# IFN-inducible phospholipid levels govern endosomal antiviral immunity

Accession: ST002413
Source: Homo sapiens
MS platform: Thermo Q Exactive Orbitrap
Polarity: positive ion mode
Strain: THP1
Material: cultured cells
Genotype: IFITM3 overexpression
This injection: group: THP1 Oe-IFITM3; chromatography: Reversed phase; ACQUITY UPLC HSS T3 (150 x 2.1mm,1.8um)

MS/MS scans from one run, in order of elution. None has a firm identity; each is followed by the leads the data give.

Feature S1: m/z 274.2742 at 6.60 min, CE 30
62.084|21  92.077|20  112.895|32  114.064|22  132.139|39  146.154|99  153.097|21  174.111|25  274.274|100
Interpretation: The ion is C16H36NO2+.

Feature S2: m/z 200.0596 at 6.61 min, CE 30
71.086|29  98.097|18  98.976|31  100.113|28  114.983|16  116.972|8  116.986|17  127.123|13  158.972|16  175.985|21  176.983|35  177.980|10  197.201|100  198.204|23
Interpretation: Low-mass fragments fit 71.086 C5H11+. No formula scored well. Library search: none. The spectrum may be mixed.

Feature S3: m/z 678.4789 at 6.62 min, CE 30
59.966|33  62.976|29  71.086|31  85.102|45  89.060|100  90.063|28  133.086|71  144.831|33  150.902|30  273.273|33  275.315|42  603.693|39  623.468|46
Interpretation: Likely formula C35H64O11 ([M+NH4]+, ion C35H68NO11+).

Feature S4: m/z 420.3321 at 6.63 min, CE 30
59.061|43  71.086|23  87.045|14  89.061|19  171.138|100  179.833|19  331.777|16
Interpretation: [M+NH4]+ of C22H42O6; a weak lead is Triethylene glycol bis(2-ethylhexanoate), CCCCC(CC)C(=O)OCCOCCOCCOC(=O)C(CC)CCCC or something close to it.
Peak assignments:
  m/z 71.086 C5H11+
  m/z 87.045 C4H7O2+
  m/z 171.138 C10H19O2+
Chance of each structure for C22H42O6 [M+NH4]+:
  Triethylene glycol bis(2-ethylhexanoate), CCCCC(CC)C(=O)OCCOCCOCCOC(=O)C(CC)CCCC: 0.20
  other: 0.80

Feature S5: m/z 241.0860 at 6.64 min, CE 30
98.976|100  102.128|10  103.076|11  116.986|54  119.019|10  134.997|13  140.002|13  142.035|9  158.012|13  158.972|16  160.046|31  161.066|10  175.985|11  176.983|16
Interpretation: Low-mass fragments fit 103.076 C5H11O2+, 102.128 C6H16N+. No formula scored well. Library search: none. The spectrum may be mixed.

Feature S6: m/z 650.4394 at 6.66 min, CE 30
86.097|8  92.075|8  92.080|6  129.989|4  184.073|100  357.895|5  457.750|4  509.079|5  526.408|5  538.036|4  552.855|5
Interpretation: Likely the lipid PC 25:1;O (C33H64NO9P, [M+H]+).
Peak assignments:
  m/z 86.097 C5H12N+
  m/z 184.073 C5H15NO4P+

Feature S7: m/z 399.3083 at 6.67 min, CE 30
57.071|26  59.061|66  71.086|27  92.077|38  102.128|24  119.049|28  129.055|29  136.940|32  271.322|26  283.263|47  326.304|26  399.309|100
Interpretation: Best ion formula, uncertain: C21H44NaO5+. Another ion of the same compound would help confirm this. The spectrum may be mixed.

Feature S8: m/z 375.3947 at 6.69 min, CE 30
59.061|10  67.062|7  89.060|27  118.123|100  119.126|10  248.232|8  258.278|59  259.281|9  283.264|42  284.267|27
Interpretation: Low-mass fragments fit 118.123 C6H16NO+, 89.060 C4H9O2+, 59.061 C2H7N2+. Often a marker: 89.060 (polyethylene glycol unit); isomers are possible. No formula scored well. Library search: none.
